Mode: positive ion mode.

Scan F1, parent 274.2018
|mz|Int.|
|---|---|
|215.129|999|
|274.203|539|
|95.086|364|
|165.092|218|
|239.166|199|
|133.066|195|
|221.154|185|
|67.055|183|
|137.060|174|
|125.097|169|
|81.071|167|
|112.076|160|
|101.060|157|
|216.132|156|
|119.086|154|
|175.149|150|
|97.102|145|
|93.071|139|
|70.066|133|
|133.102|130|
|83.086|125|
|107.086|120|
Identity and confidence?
C14H28NO4+; most likely C14H24O4 as [M+NH4]+. No structure assigned. Estimated probability 0.84. RT = 8.7 min.
Peak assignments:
- m/z 67.055 C5H7+
- m/z 81.071 C6H9+
- m/z 83.086 C6H11+
- m/z 93.071 C7H9+
- m/z 95.086 C7H11+
- m/z 97.102 C7H13+
- m/z 101.060 C5H9O2+
- m/z 107.086 C8H11+
- m/z 119.086 C9H11+
- m/z 125.097 C8H13O+
- m/z 133.066 C9H9O+
- m/z 133.102 C10H13+
- m/z 137.060 C8H9O2+
- m/z 175.149 C13H19+
- m/z 215.129 C11H19O4+
- m/z 221.154 C14H21O2+
- m/z 239.166 C14H23O3+
- m/z 274.203 precursor

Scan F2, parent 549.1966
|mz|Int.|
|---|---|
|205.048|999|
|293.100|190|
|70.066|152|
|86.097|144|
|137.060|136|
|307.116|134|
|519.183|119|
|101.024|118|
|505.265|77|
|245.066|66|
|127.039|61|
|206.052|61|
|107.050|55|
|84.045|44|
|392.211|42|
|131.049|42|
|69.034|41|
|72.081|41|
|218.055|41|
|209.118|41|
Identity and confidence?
By mass alone: 127.039 C6H7O3+, 107.050 C7H7O+, 101.024 C4H5O3+, 86.097 C5H12N+, 70.066 C4H8N+. RT = 8.7 min

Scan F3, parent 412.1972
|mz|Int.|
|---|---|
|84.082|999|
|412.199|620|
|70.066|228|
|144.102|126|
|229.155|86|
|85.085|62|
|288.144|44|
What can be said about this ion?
C20H30NO8+; most likely C20H29NO8 as [M+H]+. No structure assigned. Estimated probability 0.83. RT = 8.7 min.
Peak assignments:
- m/z 70.066 C4H8N+
- m/z 84.082 C5H10N+
- m/z 144.102 C7H14NO2+
- m/z 412.199 precursor

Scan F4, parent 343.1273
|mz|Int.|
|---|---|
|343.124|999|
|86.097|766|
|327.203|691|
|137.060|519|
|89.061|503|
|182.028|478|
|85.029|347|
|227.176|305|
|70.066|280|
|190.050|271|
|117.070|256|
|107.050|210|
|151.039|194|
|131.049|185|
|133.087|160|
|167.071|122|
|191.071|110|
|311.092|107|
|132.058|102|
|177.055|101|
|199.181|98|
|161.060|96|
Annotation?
By mass alone: 167.071 C9H11O3+, 151.039 C8H7O3+, 133.087 C6H13O3+, 131.049 C9H7O+, 117.070 C9H9+, 107.050 C7H7O+, 89.061 C4H9O2+, 86.097 C5H12N+, 85.029 C4H5O2+, 70.066 C4H8N+. RT = 8.7 min

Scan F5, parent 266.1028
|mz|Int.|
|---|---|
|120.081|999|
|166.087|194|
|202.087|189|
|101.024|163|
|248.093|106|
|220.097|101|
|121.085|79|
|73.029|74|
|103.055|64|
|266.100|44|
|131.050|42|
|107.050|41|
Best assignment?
[M+H]+ of C13H15NO5, probably N-succinyl-phenylalanine, O=C(O)CCC(=O)NC(Cc1ccccc1)C(=O)O. Likely class: Carboxylic acids and derivatives. Estimated probability 0.73. RT = 8.7 min.
Peak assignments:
- m/z 73.029 C3H5O2+
- m/z 101.024 C4H5O3+ (*C(=O)CCC(=O)O)
- m/z 103.055 C8H7+
- m/z 107.050 C7H7O+
- m/z 120.081 C8H10N+ phenylalanine immonium
- m/z 131.050 C9H7O+
- m/z 166.087 C9H12NO2+ (*NC(Cc1ccccc1)C(=O)O)
- m/z 202.087 C12H12NO2+
- m/z 220.097 C12H14NO3+
- m/z 248.093 C13H14NO4+
Candidates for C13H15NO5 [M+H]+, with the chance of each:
- N-succinyl-phenylalanine, O=C(O)CCC(=O)NC(Cc1ccccc1)C(=O)O, p=73%
- none of these, p=27%

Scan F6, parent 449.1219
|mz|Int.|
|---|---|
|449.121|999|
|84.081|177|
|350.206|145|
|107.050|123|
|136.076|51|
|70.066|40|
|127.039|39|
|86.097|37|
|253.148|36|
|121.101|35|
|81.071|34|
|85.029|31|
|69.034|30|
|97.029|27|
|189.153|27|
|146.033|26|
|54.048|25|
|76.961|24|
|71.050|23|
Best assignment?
By mass alone: 127.039 C6H7O3+, 107.050 C7H7O+, 97.029 C5H5O2+, 86.097 C5H12N+, 84.081 C5H10N+, 71.050 C4H7O+, 70.066 C4H8N+, 69.034 C4H5O+. RT = 8.7 min

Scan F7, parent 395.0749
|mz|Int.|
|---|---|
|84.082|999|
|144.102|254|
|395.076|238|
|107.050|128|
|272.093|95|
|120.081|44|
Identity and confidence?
By mass alone: 144.102 C7H14NO2+, 107.050 C7H7O+, 84.082 C5H10N+. RT = 8.7 min

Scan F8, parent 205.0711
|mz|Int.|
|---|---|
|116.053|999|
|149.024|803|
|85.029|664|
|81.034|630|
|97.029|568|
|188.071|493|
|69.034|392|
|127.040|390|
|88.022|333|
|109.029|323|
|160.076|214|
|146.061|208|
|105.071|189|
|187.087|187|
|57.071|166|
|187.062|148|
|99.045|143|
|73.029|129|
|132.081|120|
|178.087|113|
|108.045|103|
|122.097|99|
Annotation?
Composition C8H13O6+; not identified further. RT = 8.7 min

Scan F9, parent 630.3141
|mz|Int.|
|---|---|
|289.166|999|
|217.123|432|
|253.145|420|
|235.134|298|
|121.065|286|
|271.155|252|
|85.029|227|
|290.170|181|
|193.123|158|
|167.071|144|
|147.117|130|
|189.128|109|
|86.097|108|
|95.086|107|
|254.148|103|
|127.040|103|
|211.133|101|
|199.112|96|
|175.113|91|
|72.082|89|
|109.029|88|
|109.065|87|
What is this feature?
By mass alone: 147.117 C11H15+, 127.040 C6H7O3+, 121.065 C8H9O+, 109.065 C7H9O+, 109.029 C6H5O2+, 95.086 C7H11+, 86.097 C5H12N+, 85.029 C4H5O2+, 72.082 C4H10N+. RT = 8.7 min

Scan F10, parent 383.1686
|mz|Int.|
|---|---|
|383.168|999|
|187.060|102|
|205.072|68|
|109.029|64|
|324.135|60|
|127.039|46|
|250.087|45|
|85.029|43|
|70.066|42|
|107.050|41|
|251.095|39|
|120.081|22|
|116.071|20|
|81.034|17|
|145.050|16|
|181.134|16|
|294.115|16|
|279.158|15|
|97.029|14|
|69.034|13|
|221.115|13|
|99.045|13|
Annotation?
By mass alone: 127.039 C6H7O3+, 120.081 C8H10N+, 116.071 C5H10NO2+, 109.029 C6H5O2+, 107.050 C7H7O+, 99.045 C5H7O2+, 97.029 C5H5O2+, 85.029 C4H5O2+, 81.034 C5H5O+, 70.066 C4H8N+, 69.034 C4H5O+. RT = 8.7 min

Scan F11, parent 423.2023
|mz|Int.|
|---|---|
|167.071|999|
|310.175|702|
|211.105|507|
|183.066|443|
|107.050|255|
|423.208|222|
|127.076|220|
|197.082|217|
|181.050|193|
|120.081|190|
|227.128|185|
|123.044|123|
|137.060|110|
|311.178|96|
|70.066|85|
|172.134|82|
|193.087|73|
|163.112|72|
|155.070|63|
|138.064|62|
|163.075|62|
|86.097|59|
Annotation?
By mass alone: 172.134 C9H18NO2+, 127.076 C7H11O2+, 123.044 C7H7O2+, 120.081 C8H10N+, 107.050 C7H7O+, 86.097 C5H12N+, 70.066 C4H8N+. RT = 8.7 min

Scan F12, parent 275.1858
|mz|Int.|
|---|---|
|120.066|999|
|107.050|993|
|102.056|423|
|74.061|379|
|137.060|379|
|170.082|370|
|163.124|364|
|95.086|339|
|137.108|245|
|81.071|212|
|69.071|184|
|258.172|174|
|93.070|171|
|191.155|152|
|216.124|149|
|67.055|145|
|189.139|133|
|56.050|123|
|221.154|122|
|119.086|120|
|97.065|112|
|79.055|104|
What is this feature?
Ion formula probably C14H27O5+. Some main peaks are unassigned, so the spectrum may be mixed. RT = 8.7 min

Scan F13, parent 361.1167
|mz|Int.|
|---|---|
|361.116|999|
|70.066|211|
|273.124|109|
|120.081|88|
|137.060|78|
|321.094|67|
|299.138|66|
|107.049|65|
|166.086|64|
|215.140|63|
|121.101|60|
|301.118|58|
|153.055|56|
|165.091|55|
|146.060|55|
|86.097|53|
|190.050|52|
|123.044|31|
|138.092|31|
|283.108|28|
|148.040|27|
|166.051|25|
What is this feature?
By mass alone: 148.040 C8H6NO2+, 138.092 C8H12NO+, 121.101 C9H13+, 120.081 C8H10N+, 107.049 C7H7O+, 86.097 C5H12N+, 70.066 C4H8N+. RT = 8.8 min

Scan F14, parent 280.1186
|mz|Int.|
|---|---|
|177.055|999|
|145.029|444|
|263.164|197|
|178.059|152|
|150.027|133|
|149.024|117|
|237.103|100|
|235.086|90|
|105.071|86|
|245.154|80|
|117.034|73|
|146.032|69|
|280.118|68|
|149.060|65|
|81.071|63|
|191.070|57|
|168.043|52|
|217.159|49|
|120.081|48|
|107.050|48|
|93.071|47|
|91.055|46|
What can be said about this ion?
Ion formula probably C14H18NO5+. Estimated probability 0.70. RT = 8.8 min.
Peak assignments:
- m/z 81.071 C6H9+
- m/z 91.055 C7H7+
- m/z 93.071 C7H9+
- m/z 105.071 C8H9+
- m/z 107.050 C7H7O+
- m/z 117.034 C8H5O+
- m/z 120.081 C8H10N+
- m/z 145.029 C9H5O2+
- m/z 149.024 C8H5O3+
- m/z 149.060 C9H9O2+
- m/z 177.055 C10H9O3+
- m/z 191.070 C11H11O3+
- m/z 280.118 precursor

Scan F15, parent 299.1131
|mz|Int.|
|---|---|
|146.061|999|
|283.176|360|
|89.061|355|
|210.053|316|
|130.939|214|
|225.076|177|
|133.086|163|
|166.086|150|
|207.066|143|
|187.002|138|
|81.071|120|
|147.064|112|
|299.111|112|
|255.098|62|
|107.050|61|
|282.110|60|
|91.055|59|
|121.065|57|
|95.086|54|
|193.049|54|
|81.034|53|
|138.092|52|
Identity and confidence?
Composition C14H19O7+; not identified further. This scan alone may not settle the call. Some main peaks are unassigned, so the spectrum may be mixed. RT = 8.8 min

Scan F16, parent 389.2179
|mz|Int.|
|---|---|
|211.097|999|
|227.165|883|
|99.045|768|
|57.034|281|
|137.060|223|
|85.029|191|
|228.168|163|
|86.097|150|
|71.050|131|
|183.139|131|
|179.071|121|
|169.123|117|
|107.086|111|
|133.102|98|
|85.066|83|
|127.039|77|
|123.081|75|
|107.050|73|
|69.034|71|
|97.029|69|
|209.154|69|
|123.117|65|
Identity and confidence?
Precursor loses C6H10O5 to 227.165. By mass alone: 169.123 C10H17O2+, 133.102 C10H13+, 127.039 C6H7O3+, 123.117 C9H15+, 123.081 C8H11O+, 107.086 C8H11+, 107.050 C7H7O+, 99.045 C5H7O2+, 97.029 C5H5O2+, 86.097 C5H12N+, 85.066 C5H9O+, 85.029 C4H5O2+, 71.050 C4H7O+. RT = 8.8 min

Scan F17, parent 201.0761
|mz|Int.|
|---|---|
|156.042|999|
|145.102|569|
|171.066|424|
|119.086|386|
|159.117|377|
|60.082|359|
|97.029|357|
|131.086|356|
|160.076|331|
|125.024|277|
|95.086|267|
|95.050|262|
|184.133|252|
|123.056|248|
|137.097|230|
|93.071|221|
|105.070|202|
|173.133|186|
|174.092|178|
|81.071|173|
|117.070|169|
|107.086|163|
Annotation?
Precursor loses CH2O to 171.066. By mass alone: 171.066 C8H11O4+, 131.086 C10H11+, 125.024 C6H5O3+, 123.056 C6H7N2O+, 97.029 C5H5O2+, 95.086 C7H11+, 95.050 C6H7O+, 93.071 C7H9+, 81.071 C6H9+. RT = 8.8 min

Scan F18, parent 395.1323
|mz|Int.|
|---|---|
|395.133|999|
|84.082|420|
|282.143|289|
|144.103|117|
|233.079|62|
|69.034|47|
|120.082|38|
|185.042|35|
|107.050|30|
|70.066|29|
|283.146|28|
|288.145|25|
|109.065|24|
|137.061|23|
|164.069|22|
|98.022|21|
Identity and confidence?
Precursor loses C6H10O5 to 233.079. By mass alone: 144.103 C7H14NO2+, 137.061 C8H9O2+, 120.082 C8H10N+, 109.065 C7H9O+, 107.050 C7H7O+, 84.082 C5H10N+, 70.066 C4H8N+. RT = 8.8 min

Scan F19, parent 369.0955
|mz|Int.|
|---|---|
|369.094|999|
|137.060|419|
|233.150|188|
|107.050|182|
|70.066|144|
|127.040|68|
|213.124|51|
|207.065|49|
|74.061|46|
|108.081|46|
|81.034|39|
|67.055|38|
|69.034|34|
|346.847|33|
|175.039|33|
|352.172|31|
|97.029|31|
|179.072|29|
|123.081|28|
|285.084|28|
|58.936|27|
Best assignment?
By mass alone: 127.040 C6H7O3+, 123.081 C8H11O+, 108.081 C7H10N+, 107.050 C7H7O+, 97.029 C5H5O2+, 81.034 C5H5O+, 70.066 C4H8N+. RT = 8.8 min

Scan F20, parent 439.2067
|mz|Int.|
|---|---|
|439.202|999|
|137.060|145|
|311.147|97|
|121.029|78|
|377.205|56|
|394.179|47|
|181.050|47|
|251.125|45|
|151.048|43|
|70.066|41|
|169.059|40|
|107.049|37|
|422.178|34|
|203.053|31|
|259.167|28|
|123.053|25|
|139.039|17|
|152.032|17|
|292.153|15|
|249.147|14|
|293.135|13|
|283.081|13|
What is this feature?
By mass alone: 121.029 C7H5O2+, 107.049 C7H7O+, 70.066 C4H8N+. RT = 8.8 min

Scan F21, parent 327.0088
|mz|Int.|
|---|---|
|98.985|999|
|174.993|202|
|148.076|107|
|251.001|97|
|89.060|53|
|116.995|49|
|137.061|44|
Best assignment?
Ion formula probably C9H19Cl3O4P+. RT = 8.8 min

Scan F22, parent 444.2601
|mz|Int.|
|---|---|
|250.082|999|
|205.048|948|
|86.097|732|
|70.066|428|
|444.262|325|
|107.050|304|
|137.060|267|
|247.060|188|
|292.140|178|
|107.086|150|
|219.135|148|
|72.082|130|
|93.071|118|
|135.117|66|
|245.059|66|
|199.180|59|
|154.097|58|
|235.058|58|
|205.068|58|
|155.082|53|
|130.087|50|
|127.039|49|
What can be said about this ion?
Ion formula probably C22H38NO8+. This spectrum alone may not be enough to confirm it. Estimated probability 0.63. RT = 8.8 min.
Peak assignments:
- m/z 93.071 C7H9+
- m/z 107.050 C7H7O+
- m/z 107.086 C8H11+
- m/z 127.039 C6H7O3+
- m/z 135.117 C10H15+
- m/z 137.060 C8H9O2+
- m/z 292.140 C12H22NO7+
- m/z 444.262 precursor

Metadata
Species: Cyrtopodium glutiniferum
Acquired on: Q Exactive Plus
Study design: Extracts of the orchid Cyrtopodium glutiniferum from the Brazilian Atlantic Forest were profiled by LC-MS for bioprospecting of potentially therapeutic compounds. Runs come from two sample groups, each with three samples injected in triplicate.
Preparation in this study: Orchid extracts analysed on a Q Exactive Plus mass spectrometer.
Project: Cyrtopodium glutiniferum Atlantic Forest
